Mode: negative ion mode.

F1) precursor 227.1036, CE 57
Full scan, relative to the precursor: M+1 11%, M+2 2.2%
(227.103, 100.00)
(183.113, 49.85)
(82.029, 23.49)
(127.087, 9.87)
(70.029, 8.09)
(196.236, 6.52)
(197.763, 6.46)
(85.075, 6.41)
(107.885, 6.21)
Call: [M-H]- of C10H16N2O4; probably Pyroglutamylvaline, CC(C)C(NC(=O)C1CCC(=O)N1)C(=O)O or a near isomer. Likely class: Carboxylic acids and derivatives. Retention time: 1.8 min.
Chance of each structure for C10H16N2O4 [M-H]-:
Pyroglutamylvaline, CC(C)C(NC(=O)C1CCC(=O)N1)C(=O)O (0.82)
2-[(5-oxopyrrolidine-2-carbonyl)amino]pentanoic acid, CCCC(NC(=O)C1CCC(=O)N1)C(=O)O (0.04)
not listed (0.14)
Fragment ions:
227.103: C10H15N2O4- (precursor)
183.113: C9H15N2O2- (loss of CO2)
127.087: C6H11N2O-
82.029: C4H4NO-
70.029: C3H4NO-

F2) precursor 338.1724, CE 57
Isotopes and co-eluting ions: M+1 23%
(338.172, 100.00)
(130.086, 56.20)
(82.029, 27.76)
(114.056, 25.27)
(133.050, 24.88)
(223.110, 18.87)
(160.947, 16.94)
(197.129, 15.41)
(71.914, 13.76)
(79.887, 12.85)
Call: Likely formula C16H25N3O5 ([M-H]-, ion C16H24N3O5-). A better scan would help confirm this. Retention time: 1.8 min.
Chance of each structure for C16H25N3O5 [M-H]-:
CCC(C)C(NC(=O)C1CCCN1C(=O)C1CCC(=O)N1)C(=O)O (in silico) (0.06)
CC(C)CC(NC(=O)C1CCCN1C(=O)C1CCC(=O)N1)C(=O)O (in silico) (0.04)
not listed (0.90)
Fragment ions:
338.172: C16H24N3O5- (precursor)
197.129: C10H17N2O2-
133.050: C5H9O4-
130.086: C6H12NO2-
114.056: C5H8NO2-
82.029: C4H4NO-

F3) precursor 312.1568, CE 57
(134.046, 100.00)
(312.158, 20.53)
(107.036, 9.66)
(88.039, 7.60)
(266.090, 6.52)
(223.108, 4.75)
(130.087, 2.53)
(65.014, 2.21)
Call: Likely formula C14H23N3O5 ([M-H]-, ion C14H22N3O5-). A better scan would help confirm this. The spectrum may be mixed. Retention time: 1.8 min.
Chance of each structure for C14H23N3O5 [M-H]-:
CCC(C)C(NC(=O)C1CCC(=O)N1)C(=O)NC(C)C(=O)O (in silico) (0.09)
CC(C)CC(NC(=O)C1CCC(=O)N1)C(=O)NC(C)C(=O)O (in silico) (0.04)
not listed (0.87)
Fragment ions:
312.158: C14H22N3O5- (precursor)
223.108: C11H15N2O3- (loss of C3H7NO2)
107.036: C3H7O4-
88.039: C3H6NO2-

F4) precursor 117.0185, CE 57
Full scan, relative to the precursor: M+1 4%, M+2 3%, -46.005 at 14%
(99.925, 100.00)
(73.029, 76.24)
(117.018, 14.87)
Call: Ion formula C4H5O4-; adduct and structure open. Retention time: 1.9 min.

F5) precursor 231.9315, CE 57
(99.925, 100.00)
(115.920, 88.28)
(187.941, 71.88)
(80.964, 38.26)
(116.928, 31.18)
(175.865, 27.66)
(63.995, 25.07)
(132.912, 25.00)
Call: Likely inorganic or metal-containing ion. Retention time: 1.9 min.

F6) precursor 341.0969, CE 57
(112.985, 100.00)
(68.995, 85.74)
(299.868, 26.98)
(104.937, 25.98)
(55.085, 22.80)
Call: Tentatively Pyroglutamylvaline, CC(C)C(NC(=O)C1CCC(=O)N1)C(=O)O or a related isomer (C10H16N2O4, [M+CF3COO]-). Likely class: Carboxylic acids and derivatives. This ion alone may not settle the call. Retention time: 1.9 min.
Fragment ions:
112.985: C2F3O2-
68.995: CF3-

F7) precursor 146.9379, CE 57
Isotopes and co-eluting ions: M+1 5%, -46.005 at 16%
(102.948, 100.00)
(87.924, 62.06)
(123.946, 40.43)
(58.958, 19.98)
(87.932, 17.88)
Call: Reads as iron adduct ion (FeC2H3O4-). Retention time: 1.9 min.

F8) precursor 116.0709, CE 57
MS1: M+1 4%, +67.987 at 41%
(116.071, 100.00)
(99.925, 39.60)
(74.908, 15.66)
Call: Ion formula probably C5H10NO2-. A better scan would help confirm this. Retention time: 1.9 min.

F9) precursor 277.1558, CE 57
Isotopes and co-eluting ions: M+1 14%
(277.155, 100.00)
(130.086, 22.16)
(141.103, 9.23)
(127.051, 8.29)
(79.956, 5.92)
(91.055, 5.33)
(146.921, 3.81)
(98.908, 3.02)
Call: Tentatively H-Phe-Leu-OH, CC(C)CC(NC(=O)C(N)Cc1ccccc1)C(=O)O or a related isomer (C15H22N2O3, [M-H]-). Likely class: Carboxylic acids and derivatives. Retention time: 1.9 min.
Chance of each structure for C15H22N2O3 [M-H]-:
H-Phe-Leu-OH, CC(C)CC(NC(=O)C(N)Cc1ccccc1)C(=O)O (0.14)
Phenylalanylisoleucine, CCC(C)C(NC(=O)C(N)Cc1ccccc1)C(=O)O (0.13)
not listed (0.73)
Fragment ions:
277.155: C15H21N2O3- (precursor)
141.103: C7H13N2O-
130.086: C6H12NO2-
127.051: C5H7N2O2-
91.055: C7H7-

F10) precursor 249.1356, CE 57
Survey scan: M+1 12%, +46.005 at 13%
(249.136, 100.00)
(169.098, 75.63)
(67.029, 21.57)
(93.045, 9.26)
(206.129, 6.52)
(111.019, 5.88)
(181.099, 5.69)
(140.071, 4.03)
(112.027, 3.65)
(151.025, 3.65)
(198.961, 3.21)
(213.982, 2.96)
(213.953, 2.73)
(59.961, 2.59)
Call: Tentatively Cyclo(histidyl-leucyl), CC(C)CC1NC(=O)C(Cc2cnc[nH]2)NC1=O or a related isomer (C12H18N4O2, [M-H]-). Retention time: 1.9 min.
Chance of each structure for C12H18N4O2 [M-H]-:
Cyclo(histidyl-leucyl), CC(C)CC1NC(=O)C(Cc2cnc[nH]2)NC1=O (0.67)
not listed (0.33)
Fragment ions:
249.136: C12H17N4O2- (precursor)
206.129: C11H16N3O- (loss of HNCO)
169.098: C8H13N2O2- (loss of C4H4N2)
151.025: C5H3N4O2- (loss of C7H14)
140.071: C7H10NO2-
111.019: C4H3N2O2-
93.045: C5H5N2-
67.029: C3H3N2-

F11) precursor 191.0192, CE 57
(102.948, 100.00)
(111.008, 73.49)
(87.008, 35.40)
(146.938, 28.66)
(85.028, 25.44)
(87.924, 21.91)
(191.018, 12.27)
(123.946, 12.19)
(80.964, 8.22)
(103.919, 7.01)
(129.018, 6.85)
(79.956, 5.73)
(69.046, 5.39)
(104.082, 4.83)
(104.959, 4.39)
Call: Likely Citric acid, O=C(O)CC(O)(CC(=O)O)C(=O)O (C6H8O7, [M-H]-). Much of the strong signal is not assigned to this ion. The spectrum may be mixed. Retention time: 1.9 min.

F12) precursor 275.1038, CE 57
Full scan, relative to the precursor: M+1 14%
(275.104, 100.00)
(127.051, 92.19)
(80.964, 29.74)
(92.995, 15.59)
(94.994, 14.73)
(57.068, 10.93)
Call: Ion formula probably C14H15N2O4-. A better scan would help confirm this. Retention time: 2.0 min.
Fragment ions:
275.104: C14H15N2O4- (precursor)
127.051: C5H7N2O2-

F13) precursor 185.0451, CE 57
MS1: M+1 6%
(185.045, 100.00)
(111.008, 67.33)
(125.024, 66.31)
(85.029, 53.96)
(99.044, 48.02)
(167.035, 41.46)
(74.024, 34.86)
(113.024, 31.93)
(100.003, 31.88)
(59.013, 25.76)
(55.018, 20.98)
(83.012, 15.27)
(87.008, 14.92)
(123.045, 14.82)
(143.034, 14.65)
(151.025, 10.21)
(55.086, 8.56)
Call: Ion formula probably C8H9O5-. The call may need more than this one scan. Retention time: 2.0 min.
Fragment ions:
185.045: C8H9O5- (precursor)
167.035: C8H7O4- (loss of H2O)
143.034: C6H7O4- (loss of C2H2O)
125.024: C6H5O3- (loss of C2H4O2)
123.045: C7H7O2- (loss of CH2O3)
113.024: C5H5O3- (loss of C3H4O2)
111.008: C5H3O3- (loss of C3H6O2)
99.044: C5H7O2- (loss of C3H2O3)
87.008: C3H3O3- (loss of C5H6O2)
85.029: C4H5O2-
83.012: C4H3O2-
59.013: C2H3O2-
55.018: C3H3O-

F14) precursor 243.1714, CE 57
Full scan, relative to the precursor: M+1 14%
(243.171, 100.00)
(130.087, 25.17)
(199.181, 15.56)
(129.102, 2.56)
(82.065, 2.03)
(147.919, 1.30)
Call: Likely formula C12H24N2O3 ([M-H]-, ion C12H23N2O3-). Retention time: 2.0 min.
Chance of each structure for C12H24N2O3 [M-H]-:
Leucylleucine, CC(C)CC(N)C(=O)NC(CC(C)C)C(=O)O (0.30)
H-Leu-Ile-OH, CCC(C)C(NC(=O)C(N)CC(C)C)C(=O)O (0.13)
H-Ile-Leu-OH, CCC(C)C(N)C(=O)NC(CC(C)C)C(=O)O (0.05)
Isoleucylisoleucine, CCC(C)C(N)C(=O)NC(C(=O)O)C(C)CC (0.04)
not listed (0.48)
Fragment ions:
243.171: C12H23N2O3- (precursor)
199.181: C11H23N2O- (loss of CO2)
130.087: C6H12NO2-
129.102: C6H13N2O-
82.065: C5H8N-

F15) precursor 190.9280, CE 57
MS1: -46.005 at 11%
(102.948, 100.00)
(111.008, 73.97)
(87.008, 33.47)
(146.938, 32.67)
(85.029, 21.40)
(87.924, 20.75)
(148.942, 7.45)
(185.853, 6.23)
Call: Likely inorganic or metal-containing ion. Retention time: 2.0 min.

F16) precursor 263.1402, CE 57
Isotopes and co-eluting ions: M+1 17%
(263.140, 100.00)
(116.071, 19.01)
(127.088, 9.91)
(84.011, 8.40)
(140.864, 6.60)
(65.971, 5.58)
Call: [M-H]- of C14H20N2O3; probably Phenylalanylvaline, CC(C)C(NC(=O)C(N)Cc1ccccc1)C(=O)O or a near isomer. A better scan would help confirm this. Retention time: 2.0 min.
Chance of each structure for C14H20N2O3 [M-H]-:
Phenylalanylvaline, CC(C)C(NC(=O)C(N)Cc1ccccc1)C(=O)O (0.72)
not listed (0.28)
Fragment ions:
263.140: C14H19N2O3- (precursor)
127.088: C6H11N2O-
116.071: C5H10NO2-

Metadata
MS platform: Thermo Q Exactive HF hybrid Orbitrap
Material: bacterial growth medium
Treatment: Midazolamhydrochloride
Dose: 20 µM
Medium: Brain Heart Infusion
Run type: medium control
Title: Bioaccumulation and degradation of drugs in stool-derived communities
